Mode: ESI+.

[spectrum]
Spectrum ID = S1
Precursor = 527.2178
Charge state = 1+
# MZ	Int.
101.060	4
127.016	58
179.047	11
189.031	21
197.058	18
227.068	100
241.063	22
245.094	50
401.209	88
C22H41O10P2+; most likely C22H40O10P2 as [M+H]+. No structure assigned. Confidence 0.81. Observed at 222 s.
Possible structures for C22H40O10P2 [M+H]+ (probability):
- COP(=O)(OC)OCC(CO)(CO)COP(=O)(OC)Oc1ccc(C(C)(C)C)cc1C(C)(C)C (in silico): 0.14
- something else: 0.86

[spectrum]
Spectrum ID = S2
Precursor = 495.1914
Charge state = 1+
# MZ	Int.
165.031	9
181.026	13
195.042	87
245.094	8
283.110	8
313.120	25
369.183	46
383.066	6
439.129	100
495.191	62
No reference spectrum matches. Ranked ion formulas (unconfirmed): C21H37O9P2+ 0.53. The first would be C21H36O9P2 as [M+H]+. Precursor loses C4H8 to 439.129. Observed at 225 s.

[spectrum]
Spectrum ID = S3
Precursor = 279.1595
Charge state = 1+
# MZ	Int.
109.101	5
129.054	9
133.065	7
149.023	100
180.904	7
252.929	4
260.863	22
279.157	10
C16H23O4+; most likely C16H22O4 as [M+H]+. No structure assigned. Likely class: Benzene and substituted derivatives. Confidence 0.85. Observed at 227 s.
Possible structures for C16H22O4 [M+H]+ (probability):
- Dibutyl phthalate, CCCCOC(=O)c1ccccc1C(=O)OCCCC: 0.30
- MEHP, CCCCC(CC)COC(=O)c1ccccc1C(=O)O: 0.11
- Diisobutyl phthalate, CC(C)COC(=O)c1ccccc1C(=O)OCC(C)C: 0.10
- Octyl hydrogen phthalate, CCCCCCCCOC(=O)c1ccccc1C(=O)O: 0.06
- something else: 0.43

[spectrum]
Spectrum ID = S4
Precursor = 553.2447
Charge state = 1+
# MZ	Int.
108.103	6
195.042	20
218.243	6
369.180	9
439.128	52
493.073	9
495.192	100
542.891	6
[M+H]+ of C30H31F3N4O3; best candidate, uncertain: DDR1-IN-1, CCN1CCN(Cc2ccc(C(=O)Nc3ccc(C)c(Oc4ccc5c(c4)CC(=O)N5)c3)cc2C(F)(F)F)CC1. A better scan would help confirm this. Confidence 0.63. Observed at 231 s.
Possible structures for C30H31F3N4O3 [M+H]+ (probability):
- DDR1-IN-1, CCN1CCN(Cc2ccc(C(=O)Nc3ccc(C)c(Oc4ccc5c(c4)CC(=O)N5)c3)cc2C(F)(F)F)CC1: 0.63
- something else: 0.37

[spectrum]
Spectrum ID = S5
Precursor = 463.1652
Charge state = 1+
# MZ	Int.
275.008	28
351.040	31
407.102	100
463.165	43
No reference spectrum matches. Ranked ion formulas (unconfirmed): C21H27N4O6S+ 0.10. Precursor loses C4H8 to 407.102. Observed at 234 s.

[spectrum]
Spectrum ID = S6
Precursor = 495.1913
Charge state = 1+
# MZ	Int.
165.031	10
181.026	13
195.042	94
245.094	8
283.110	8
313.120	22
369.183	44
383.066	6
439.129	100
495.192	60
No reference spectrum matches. Ranked ion formulas (unconfirmed): C21H37O9P2+ 0.51. The first would be C21H36O9P2 as [M+H]+. Precursor loses C4H8 to 439.129. Observed at 236 s.

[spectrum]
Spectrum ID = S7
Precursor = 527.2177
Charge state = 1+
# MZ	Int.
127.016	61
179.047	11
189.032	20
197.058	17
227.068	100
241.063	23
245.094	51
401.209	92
C22H41O10P2+; most likely C22H40O10P2 as [M+H]+. No structure assigned. Confidence 0.81. Observed at 241 s.
Possible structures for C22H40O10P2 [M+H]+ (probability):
- COP(=O)(OC)OCC(CO)(CO)COP(=O)(OC)Oc1ccc(C(C)(C)C)cc1C(C)(C)C (in silico): 0.14
- something else: 0.86

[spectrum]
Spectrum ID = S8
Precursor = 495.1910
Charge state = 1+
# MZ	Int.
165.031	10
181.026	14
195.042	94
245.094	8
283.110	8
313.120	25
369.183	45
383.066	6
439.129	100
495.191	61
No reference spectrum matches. Ranked ion formulas (unconfirmed): C21H37O9P2+ 0.69. The first would be C21H36O9P2 as [M+H]+. Precursor loses C4H8 to 439.129. Observed at 251 s.

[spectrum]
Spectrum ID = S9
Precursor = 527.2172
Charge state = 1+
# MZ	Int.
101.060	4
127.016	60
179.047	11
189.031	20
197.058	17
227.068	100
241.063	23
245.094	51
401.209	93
C22H41O10P2+; most likely C22H40O10P2 as [M+H]+. No structure assigned. Confidence 0.81. Observed at 252 s.
Possible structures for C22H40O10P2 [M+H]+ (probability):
- COP(=O)(OC)OCC(CO)(CO)COP(=O)(OC)Oc1ccc(C(C)(C)C)cc1C(C)(C)C (in silico): 0.14
- something else: 0.86

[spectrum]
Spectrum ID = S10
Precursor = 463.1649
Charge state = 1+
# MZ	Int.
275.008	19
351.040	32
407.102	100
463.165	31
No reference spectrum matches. Ranked ion formulas (unconfirmed): C21H27N4O6S+ 0.15. Precursor loses C4H8 to 407.102. Observed at 253 s.

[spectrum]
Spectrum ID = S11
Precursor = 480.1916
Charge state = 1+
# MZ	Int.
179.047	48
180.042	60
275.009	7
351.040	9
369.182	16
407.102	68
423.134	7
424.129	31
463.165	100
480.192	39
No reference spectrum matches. Ranked ion formulas (unconfirmed): C24H31N3NaO4S+ 0.17. Precursor loses NH3 to 463.165, C4H8 to 424.129. Observed at 257 s.

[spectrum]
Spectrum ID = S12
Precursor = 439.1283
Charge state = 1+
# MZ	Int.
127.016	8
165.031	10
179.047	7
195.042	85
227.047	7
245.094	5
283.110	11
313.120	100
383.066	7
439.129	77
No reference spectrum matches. Ranked ion formulas (unconfirmed): C23H25ClNaO5+ 0.14; C24H24O6P+ 0.10. Observed at 259 s.

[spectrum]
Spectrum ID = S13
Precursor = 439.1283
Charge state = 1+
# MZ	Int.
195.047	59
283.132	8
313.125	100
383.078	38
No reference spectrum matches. Ranked ion formulas (unconfirmed): C18H23N4O7S+ 0.22. Observed at 260 s.

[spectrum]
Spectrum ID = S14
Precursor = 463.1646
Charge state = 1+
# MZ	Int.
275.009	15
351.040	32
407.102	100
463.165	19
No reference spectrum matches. Ranked ion formulas (unconfirmed): C21H27N4O6S+ 0.27. Precursor loses C4H8 to 407.102. Observed at 263 s.

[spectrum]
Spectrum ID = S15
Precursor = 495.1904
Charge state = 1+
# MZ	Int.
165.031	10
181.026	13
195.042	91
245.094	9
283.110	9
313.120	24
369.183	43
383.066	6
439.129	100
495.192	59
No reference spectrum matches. Ranked ion formulas (unconfirmed): C21H37O9P2+ 0.79. The first would be C21H36O9P2 as [M+H]+. Precursor loses C4H8 to 439.129. Observed at 272 s.

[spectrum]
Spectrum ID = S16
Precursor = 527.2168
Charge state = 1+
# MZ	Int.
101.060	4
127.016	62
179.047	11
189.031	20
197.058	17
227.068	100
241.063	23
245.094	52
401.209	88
C22H41O10P2+; most likely C22H40O10P2 as [M+H]+. No structure assigned. Confidence 0.81. Observed at 273 s.
Possible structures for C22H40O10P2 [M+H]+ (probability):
- COP(=O)(OC)OCC(CO)(CO)COP(=O)(OC)Oc1ccc(C(C)(C)C)cc1C(C)(C)C (in silico): 0.14
- something else: 0.86

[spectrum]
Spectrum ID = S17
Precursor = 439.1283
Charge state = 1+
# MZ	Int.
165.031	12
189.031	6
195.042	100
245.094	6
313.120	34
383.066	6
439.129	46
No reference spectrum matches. Ranked ion formulas (unconfirmed): C23H25ClNaO5+ 0.13; C24H24O6P+ 0.10. Observed at 278 s.

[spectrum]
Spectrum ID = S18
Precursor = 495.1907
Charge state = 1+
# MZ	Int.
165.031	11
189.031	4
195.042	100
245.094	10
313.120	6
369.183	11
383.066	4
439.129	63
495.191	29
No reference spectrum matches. Ranked ion formulas (unconfirmed): C21H37O9P2+ 0.82. The first would be C21H36O9P2 as [M+H]+. Precursor loses C4H8 to 439.129. Observed at 281 s.

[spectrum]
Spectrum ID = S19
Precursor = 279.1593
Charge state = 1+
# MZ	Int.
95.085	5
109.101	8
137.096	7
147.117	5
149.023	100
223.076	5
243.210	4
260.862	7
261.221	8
C16H23O4+; most likely C16H22O4 as [M+H]+. No structure assigned. Likely class: Benzene and substituted derivatives. Confidence 0.94. Observed at 288 s.
Possible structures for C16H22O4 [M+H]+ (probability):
- Dibutyl phthalate, CCCCOC(=O)c1ccccc1C(=O)OCCCC: 0.30
- Diisobutyl phthalate, CC(C)COC(=O)c1ccccc1C(=O)OCC(C)C: 0.07
- MEHP, CCCCC(CC)COC(=O)c1ccccc1C(=O)O: 0.05
- something else: 0.58

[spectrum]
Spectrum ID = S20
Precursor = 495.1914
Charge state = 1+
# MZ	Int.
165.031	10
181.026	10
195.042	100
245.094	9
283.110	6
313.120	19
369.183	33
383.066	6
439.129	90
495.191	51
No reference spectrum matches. Ranked ion formulas (unconfirmed): C21H37O9P2+ 0.53. The first would be C21H36O9P2 as [M+H]+. Precursor loses C4H8 to 439.129. Observed at 295 s.

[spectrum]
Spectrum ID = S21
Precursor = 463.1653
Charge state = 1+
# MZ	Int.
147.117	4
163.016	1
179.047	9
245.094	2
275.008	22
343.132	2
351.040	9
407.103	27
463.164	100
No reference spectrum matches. Ranked ion formulas (unconfirmed): C20H33O8P2+ 0.13. Precursor loses C4H8 to 407.103. By mass alone: 147.117 C11H15+. Observed at 296 s.

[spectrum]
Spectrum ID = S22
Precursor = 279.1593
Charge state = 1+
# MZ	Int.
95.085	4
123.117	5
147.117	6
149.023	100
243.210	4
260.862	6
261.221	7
C16H23O4+; most likely C16H22O4 as [M+H]+. No structure assigned. Confidence 0.96. Observed at 299 s.
Possible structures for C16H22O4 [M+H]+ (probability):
- Dibutyl phthalate, CCCCOC(=O)c1ccccc1C(=O)OCCCC: 0.30
- Diisobutyl phthalate, CC(C)COC(=O)c1ccccc1C(=O)OCC(C)C: 0.07
- MEHP, CCCCC(CC)COC(=O)c1ccccc1C(=O)O: 0.05
- something else: 0.58

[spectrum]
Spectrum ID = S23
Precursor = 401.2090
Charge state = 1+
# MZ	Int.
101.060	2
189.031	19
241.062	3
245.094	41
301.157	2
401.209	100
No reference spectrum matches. Ranked ion formulas (unconfirmed): C25H30NaO3+ 0.10. Observed at 303 s.

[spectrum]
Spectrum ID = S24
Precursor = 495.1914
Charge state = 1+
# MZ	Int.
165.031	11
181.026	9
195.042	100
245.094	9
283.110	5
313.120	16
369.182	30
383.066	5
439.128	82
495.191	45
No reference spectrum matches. Ranked ion formulas (unconfirmed): C21H37O9P2+ 0.51. The first would be C21H36O9P2 as [M+H]+. Precursor loses C4H8 to 439.128. Observed at 318 s.

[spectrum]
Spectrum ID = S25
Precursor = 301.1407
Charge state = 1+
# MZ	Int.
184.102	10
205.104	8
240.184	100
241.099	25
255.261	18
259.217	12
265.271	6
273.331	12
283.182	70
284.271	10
Composition C16H22NaO4+; not identified further. Another ion of the same compound would help confirm this. Much of the strong signal is not assigned to this ion. Observed at 326 s.

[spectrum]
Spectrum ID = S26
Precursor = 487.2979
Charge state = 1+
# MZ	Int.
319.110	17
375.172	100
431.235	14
[M+H]+ of C29H43O4P; best candidate, uncertain: CC(C)(C)c1cc2c(c(C(C)(C)C)c1)OP(=O)(O)Oc1c(cc(C(C)(C)C)cc1C(C)(C)C)C2. Confidence 0.52. Observed at 336 s.
Possible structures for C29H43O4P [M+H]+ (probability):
- CC(C)(C)c1cc2c(c(C(C)(C)C)c1)OP(=O)(O)Oc1c(cc(C(C)(C)C)cc1C(C)(C)C)C2: 0.52
- something else: 0.48

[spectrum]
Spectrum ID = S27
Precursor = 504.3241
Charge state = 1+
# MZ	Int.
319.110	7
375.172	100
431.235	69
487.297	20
Tentative composition C29H47NO4P+. Confidence 0.59. Observed at 342 s.
Possible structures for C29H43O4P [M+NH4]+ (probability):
- CC(C)(C)c1cc2c(c(C(C)(C)C)c1)OP(=O)(O)Oc1c(cc(C(C)(C)C)cc1C(C)(C)C)C2: 0.47
- something else: 0.53

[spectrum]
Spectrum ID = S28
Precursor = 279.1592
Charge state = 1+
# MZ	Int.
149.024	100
[M+H]+ of C16H22O4; a weak lead is Dibutyl phthalate, CCCCOC(=O)c1ccccc1C(=O)OCCCC or something close to it. Confidence 0.52. Observed at 345 s.
Possible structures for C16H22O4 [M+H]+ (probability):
- Dibutyl phthalate, CCCCOC(=O)c1ccccc1C(=O)OCCCC: 0.52
- Diisobutyl phthalate, CC(C)COC(=O)c1ccccc1C(=O)OCC(C)C: 0.07
- MEHP, CCCCC(CC)COC(=O)c1ccccc1C(=O)O: 0.05
- something else: 0.36

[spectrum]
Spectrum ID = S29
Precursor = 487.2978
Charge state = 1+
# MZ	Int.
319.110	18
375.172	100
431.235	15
[M+H]+ of C29H43O4P; best candidate, uncertain: CC(C)(C)c1cc2c(c(C(C)(C)C)c1)OP(=O)(O)Oc1c(cc(C(C)(C)C)cc1C(C)(C)C)C2. Confidence 0.54. Observed at 354 s.
Possible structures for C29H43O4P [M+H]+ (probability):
- CC(C)(C)c1cc2c(c(C(C)(C)C)c1)OP(=O)(O)Oc1c(cc(C(C)(C)C)cc1C(C)(C)C)C2: 0.54
- CC(C)(C)c1ccc2c(C(C)(C)C)c1Cc1c(C(C)(C)C)ccc(c1C(C)(C)C)OP(=O)(O)O2: 0.04
- COP1(=O)Oc2c(cc(C(C)(C)C)cc2C(C)(C)C)-c2cc(C(C)(C)C)cc(C(C)(C)C)c2O1: 0.04
- CC(C)(C)c1cc2c(c(C(C)(C)C)c1)Cc1c(cc(C(C)(C)C)cc1C(C)(C)C)OP(=O)(O)O2: 0.04
- something else: 0.34

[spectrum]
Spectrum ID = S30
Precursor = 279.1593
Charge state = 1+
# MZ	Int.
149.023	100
[M+H]+ of C16H22O4; a weak lead is Dibutyl phthalate, CCCCOC(=O)c1ccccc1C(=O)OCCCC or something close to it. Likely class: Benzene and substituted derivatives. Confidence 0.52. Observed at 356 s.
Possible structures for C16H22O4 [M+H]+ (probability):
- Dibutyl phthalate, CCCCOC(=O)c1ccccc1C(=O)OCCCC: 0.52
- Diisobutyl phthalate, CC(C)COC(=O)c1ccccc1C(=O)OCC(C)C: 0.07
- MEHP, CCCCC(CC)COC(=O)c1ccccc1C(=O)O: 0.05
- something else: 0.36

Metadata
Organism or sample type: Homo sapiens
MS platform: LTQ Velos ETD
Preparation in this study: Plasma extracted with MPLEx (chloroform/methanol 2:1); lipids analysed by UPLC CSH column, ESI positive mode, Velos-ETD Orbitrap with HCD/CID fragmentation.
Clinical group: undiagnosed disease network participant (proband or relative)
Material: blood plasma
Method: LC-MS/MS lipidomics, positive mode
Title: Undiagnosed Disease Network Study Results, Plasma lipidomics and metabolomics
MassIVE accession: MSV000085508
